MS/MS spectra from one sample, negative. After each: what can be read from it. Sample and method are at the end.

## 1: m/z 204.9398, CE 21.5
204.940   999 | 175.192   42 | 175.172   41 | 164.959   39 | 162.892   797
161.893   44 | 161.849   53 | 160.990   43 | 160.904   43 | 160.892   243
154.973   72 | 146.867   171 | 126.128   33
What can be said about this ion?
Likely inorganic or metal-containing ion. RT 1830 s.

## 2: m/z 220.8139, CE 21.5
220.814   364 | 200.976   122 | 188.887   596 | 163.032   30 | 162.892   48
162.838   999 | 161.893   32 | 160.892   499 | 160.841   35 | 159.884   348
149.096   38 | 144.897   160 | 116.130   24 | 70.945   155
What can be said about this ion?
Likely inorganic or metal-containing ion. The spectrum may be mixed. RT 1828 s.

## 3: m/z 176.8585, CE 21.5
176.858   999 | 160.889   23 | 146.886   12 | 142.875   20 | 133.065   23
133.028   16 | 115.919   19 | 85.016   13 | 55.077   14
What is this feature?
Likely inorganic or metal-containing ion. This scan alone may not settle the call. RT 1830 s.

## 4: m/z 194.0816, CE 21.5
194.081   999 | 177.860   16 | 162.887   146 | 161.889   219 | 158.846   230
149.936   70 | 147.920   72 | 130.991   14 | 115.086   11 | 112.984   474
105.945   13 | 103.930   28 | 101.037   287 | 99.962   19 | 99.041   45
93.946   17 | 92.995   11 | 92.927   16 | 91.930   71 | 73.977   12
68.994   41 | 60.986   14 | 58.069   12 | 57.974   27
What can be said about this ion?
Likely inorganic or metal-containing ion. This scan alone may not settle the call. The spectrum may be mixed. RT 1828 s.

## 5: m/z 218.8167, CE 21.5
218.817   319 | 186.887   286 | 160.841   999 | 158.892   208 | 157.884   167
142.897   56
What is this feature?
Likely inorganic or metal-containing ion. The spectrum may be mixed. RT 1830 s.

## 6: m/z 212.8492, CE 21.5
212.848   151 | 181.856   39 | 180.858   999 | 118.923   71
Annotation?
Likely inorganic or metal-containing ion. RT 1829 s.

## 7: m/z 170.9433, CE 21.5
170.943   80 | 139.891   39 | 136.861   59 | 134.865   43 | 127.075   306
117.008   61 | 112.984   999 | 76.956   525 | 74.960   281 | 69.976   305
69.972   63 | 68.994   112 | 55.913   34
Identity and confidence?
Likely inorganic or metal-containing ion. The spectrum may be mixed. RT 1828 s.

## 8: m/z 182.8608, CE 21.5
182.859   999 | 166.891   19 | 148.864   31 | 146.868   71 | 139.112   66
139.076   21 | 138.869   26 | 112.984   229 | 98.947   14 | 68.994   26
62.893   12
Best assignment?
Likely inorganic or metal-containing ion. The spectrum may be mixed. RT 1830 s.

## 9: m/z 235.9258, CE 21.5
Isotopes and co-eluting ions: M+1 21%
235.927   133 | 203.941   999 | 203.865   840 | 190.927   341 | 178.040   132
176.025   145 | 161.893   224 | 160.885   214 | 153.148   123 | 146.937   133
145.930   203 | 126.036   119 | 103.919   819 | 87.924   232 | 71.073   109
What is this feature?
Likely inorganic or metal-containing ion. RT 1831 s.

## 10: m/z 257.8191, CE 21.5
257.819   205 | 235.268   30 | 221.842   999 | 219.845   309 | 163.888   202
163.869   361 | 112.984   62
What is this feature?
Likely inorganic or metal-containing ion. RT 1828 s.

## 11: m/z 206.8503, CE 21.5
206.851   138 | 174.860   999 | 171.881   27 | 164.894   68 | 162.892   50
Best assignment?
Likely inorganic or metal-containing ion. RT 1831 s.

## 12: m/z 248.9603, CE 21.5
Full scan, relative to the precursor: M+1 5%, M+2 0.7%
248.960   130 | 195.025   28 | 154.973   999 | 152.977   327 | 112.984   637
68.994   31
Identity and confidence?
Likely inorganic or metal-containing ion. RT 1829 s.

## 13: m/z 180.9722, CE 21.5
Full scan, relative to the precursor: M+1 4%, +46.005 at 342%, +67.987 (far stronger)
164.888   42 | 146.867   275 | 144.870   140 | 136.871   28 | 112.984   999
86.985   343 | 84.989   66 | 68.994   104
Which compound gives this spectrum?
Likely inorganic or metal-containing ion. RT 1829 s.

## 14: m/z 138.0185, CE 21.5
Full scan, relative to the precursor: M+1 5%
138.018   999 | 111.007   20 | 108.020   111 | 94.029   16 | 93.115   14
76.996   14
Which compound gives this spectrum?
Likely inorganic or metal-containing ion. This scan alone may not settle the call. RT 1831 s.

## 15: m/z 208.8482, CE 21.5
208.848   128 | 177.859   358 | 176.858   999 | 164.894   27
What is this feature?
Likely inorganic or metal-containing ion. RT 1831 s.

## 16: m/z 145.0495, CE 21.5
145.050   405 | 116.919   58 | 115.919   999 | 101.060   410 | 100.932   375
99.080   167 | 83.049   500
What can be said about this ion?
Likely inorganic or metal-containing ion. This scan alone may not settle the call. The spectrum may be mixed. RT 1829 s.

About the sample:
Species: Solanum lycopersicum
MS platform: Thermo Q Exactive Plus Orbitrap
Study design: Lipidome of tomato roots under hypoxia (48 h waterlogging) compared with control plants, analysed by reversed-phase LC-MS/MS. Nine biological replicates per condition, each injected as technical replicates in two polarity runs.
Strain: Moneymaker
Material: roots
Method: C30 reversed phase, negative mode
Treatment: control (no waterlogging)
Extract: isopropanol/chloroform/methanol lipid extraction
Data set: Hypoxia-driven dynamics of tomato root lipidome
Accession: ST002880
